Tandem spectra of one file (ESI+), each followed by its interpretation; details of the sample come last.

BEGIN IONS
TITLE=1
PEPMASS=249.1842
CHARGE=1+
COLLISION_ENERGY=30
57.0709 46 C4H9+
59.0498 19 C3H7O+
69.0343 21 C4H5O+
81.0708 23 C6H9+
83.0862 17 C6H11+
95.0863 25 C7H11+
97.1018 16 C7H13+
107.0860 19 C8H11+
109.1026 19 C8H13+
119.0866 24 C9H11+
121.1012 18 C9H13+
133.1012 33 C10H13+
135.0804 18 C9H11O+
147.1179 23 C11H15+
150.0675 15
157.1021 29
161.0963 82 C11H13O+
175.1116 173 C12H15O+
176.1161 13
177.1290 21 C12H17O+
189.1270 37
193.1221 59 C12H17O2+
203.9909 19
204.1374 44
221.9462 19
231.1381 27
233.1171 14
249.1849 999 C16H25O2+ (precursor)
END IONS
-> Ion C16H25O2+, likely [M+H]+ of C16H24O2; structure open. It comes off at 15.1 min.

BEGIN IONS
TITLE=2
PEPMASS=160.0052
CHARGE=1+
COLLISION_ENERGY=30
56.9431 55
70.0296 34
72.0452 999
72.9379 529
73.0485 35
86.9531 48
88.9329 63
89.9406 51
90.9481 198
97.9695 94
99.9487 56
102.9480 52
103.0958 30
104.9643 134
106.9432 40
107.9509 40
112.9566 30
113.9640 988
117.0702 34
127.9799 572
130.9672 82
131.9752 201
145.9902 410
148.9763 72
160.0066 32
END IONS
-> Reads as inorganic or metal-containing ion. It comes off at 15.1 min.

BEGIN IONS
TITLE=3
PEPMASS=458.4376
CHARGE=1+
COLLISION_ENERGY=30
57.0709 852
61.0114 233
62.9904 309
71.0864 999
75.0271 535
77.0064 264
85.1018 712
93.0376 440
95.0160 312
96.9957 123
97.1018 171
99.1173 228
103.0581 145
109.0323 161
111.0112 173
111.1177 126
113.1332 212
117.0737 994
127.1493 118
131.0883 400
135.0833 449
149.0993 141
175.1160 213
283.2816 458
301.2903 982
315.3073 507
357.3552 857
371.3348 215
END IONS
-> By mass alone: 113.1332 C8H17+, 111.1177 C8H15+, 99.1173 C7H15+, 97.1018 C7H13+, 85.1018 C6H13+. No confident formula. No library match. It comes off at 15.1 min.

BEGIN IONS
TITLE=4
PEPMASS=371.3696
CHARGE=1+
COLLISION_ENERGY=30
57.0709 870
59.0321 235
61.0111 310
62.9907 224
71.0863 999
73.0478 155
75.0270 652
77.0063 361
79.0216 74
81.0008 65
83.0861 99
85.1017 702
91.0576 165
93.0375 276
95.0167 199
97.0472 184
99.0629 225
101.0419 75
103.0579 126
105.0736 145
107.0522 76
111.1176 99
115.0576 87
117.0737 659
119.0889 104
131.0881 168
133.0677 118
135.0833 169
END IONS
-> By mass alone: 111.1176 C8H15+, 85.1017 C6H13+, 83.0861 C6H11+, 71.0863 C5H11+. No confident formula. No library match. It comes off at 15.1 min.

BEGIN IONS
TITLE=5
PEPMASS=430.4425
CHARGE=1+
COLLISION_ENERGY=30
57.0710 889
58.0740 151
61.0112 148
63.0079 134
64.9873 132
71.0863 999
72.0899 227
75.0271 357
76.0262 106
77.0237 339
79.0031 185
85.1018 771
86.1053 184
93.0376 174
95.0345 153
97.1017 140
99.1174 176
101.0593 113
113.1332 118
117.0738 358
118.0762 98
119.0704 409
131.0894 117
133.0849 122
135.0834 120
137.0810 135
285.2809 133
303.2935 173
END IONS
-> By mass alone: 119.0704 C5H11O3+, 113.1332 C8H17+, 99.1174 C7H15+, 97.1017 C7H13+, 85.1018 C6H13+, 77.0237 C2H5O3+, 71.0863 C5H11+. No confident formula. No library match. It comes off at 15.1 min.

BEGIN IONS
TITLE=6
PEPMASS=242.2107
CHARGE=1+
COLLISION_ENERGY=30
55.0552 52 C4H7+
57.0710 85 C4H9+
67.0551 104 C5H7+
69.0707 138 C5H9+
71.0500 231 C4H7O+
73.0402 198
81.0706 208 C6H9+
83.0862 228 C6H11+
85.0654 62 C5H9O+
93.0710 80 C7H9+
95.0863 355 C7H11+
97.1016 124 C7H13+
107.0860 49 C8H11+
109.1013 300 C8H13+
111.0811 71 C7H11O+
119.0866 67 C9H11+
121.1012 50 C9H13+
123.1167 80 C9H15+
133.1012 116 C10H13+
135.1176 69
147.1179 63 C11H15+
149.1336 80 C11H17+
175.1488 198 C13H19+
192.1755 72 C13H22N+
193.1593 89 C13H21O+
210.1853 300 C13H24NO+
225.1851 139 C14H25O2+
242.2127 999 C14H28NO2+ (precursor)
END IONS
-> Ion C14H28NO2+, likely [M+H]+ of C14H27NO2; structure open. It comes off at 15.1 min.
Ranked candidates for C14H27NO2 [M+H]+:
methyl (Z)-13-aminotridec-8-enoate, COC(=O)CCCCCCC=CCCCCN 0.33
something else 0.67

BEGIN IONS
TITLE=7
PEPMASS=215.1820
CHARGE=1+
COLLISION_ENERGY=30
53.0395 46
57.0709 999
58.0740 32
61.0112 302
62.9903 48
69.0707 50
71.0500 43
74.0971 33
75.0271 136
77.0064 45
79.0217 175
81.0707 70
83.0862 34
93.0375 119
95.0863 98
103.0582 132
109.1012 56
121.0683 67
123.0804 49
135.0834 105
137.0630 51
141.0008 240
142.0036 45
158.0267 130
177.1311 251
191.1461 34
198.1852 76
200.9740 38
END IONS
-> By mass alone: 95.0863 C7H11+, 81.0707 C6H9+. No confident formula. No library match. It comes off at 15.1 min.

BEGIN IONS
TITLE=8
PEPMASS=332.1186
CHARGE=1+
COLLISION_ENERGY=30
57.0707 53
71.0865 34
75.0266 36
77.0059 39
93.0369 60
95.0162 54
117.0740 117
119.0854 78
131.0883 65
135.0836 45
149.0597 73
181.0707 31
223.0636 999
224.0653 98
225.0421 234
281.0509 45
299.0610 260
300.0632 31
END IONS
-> Reads as siloxane background ion. It comes off at 15.1 min.

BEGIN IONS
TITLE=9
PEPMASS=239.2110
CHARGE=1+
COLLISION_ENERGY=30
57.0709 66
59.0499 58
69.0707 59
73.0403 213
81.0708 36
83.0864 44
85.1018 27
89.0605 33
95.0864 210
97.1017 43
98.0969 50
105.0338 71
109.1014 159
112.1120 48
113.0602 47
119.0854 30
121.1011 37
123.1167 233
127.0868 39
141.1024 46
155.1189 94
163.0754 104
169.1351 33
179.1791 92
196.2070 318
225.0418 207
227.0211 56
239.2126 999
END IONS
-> Losses from the precursor: HNCO to 196.2070. By mass alone: 155.1189 C8H15N2O+, 141.1024 C7H13N2O+, 127.0868 C6H11N2O+, 121.1011 C9H13+, 109.1014 C8H13+, 98.0969 C6H12N+, 97.1017 C7H13+, 95.0864 C7H11+, 85.1018 C6H13+, 73.0403 C2H5N2O+, 59.0499 C3H7O+. No confident formula. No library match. It comes off at 15.1 min.

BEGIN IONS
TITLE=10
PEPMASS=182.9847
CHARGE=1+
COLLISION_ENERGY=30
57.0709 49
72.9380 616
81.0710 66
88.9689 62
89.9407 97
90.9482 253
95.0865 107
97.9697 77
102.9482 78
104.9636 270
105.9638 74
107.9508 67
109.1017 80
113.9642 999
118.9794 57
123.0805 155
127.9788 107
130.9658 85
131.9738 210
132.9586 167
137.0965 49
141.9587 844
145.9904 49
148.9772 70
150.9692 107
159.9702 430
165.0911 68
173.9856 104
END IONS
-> Reads as inorganic or metal-containing ion. It comes off at 15.1 min.

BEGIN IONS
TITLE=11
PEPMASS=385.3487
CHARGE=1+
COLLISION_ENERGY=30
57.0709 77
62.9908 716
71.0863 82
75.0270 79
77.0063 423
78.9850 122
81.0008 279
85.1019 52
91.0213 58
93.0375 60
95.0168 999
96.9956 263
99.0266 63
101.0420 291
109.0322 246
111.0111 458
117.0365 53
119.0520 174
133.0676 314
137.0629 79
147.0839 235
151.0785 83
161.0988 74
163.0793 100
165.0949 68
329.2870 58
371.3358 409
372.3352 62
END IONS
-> By mass alone: 85.1019 C6H13+, 71.0863 C5H11+. No confident formula. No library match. It comes off at 15.1 min.

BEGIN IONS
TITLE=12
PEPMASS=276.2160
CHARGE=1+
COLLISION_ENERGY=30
50.0204 150
57.0709 786 C4H9+
69.0707 324 C5H9+
71.0863 459 C5H11+
73.0657 261 C4H9O+
83.0863 639 C6H11+
95.0863 370 C7H11+
97.1018 616 C7H13+
109.1015 358 C8H13+
111.1178 999 C8H15+
115.0754 214 C6H11O2+
123.0805 231 C8H11O+
125.0967 152 C8H13O+
133.1027 223 C10H13+
159.1158 178
165.0547 219
171.1006 163
188.8781 139
195.1378 351 C12H19O2+
199.0984 166
206.8874 830
215.1835 175
224.8984 787
234.8825 494
235.1695 631
252.8931 374
262.8794 379
END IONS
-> Tentative composition C14H30NO4+. It comes off at 15.1 min.

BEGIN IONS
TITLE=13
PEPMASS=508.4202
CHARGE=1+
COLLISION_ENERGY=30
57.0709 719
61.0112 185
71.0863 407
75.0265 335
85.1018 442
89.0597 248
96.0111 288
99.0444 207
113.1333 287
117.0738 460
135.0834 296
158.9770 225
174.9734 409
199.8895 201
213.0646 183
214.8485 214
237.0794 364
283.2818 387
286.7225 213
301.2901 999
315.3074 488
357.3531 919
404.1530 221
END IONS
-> By mass alone: 113.1333 C8H17+, 99.0444 C5H7O2+, 89.0597 C4H9O2+, 85.1018 C6H13+, 71.0863 C5H11+. No confident formula. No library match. It comes off at 15.1 min.

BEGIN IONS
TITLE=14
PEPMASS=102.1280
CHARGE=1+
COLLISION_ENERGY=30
57.0709 7 C4H9+
58.0660 53 C3H8N+
72.0819 19 C4H10N+
74.0972 145 C4H12N+
102.1286 999 C6H16N+ (precursor)
END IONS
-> [M+H]+ of C6H15N, probably Triethylamine, CCN(CC)CC. Class: Organonitrogen compounds. It comes off at 15.1 min.
Ranked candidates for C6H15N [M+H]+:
Triethylamine, CCN(CC)CC 0.78
something else 0.22

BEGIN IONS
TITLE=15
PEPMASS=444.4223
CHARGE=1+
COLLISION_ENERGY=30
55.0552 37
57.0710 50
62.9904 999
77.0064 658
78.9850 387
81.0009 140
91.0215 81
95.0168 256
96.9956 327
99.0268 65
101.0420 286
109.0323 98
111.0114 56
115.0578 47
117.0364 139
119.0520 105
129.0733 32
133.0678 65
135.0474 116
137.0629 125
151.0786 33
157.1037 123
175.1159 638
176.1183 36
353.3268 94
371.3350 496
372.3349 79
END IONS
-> Ranked ion formulas (unconfirmed): C27H58NOS+ 0.23. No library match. It comes off at 15.1 min.

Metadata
Source: Homo sapiens
Acquired on: Agilent 6545 QTOF
Extract: 80% methanol
Genotype: control (empty vector)
Strain: MDA-MB-231
Material: breast cancer cells
Sample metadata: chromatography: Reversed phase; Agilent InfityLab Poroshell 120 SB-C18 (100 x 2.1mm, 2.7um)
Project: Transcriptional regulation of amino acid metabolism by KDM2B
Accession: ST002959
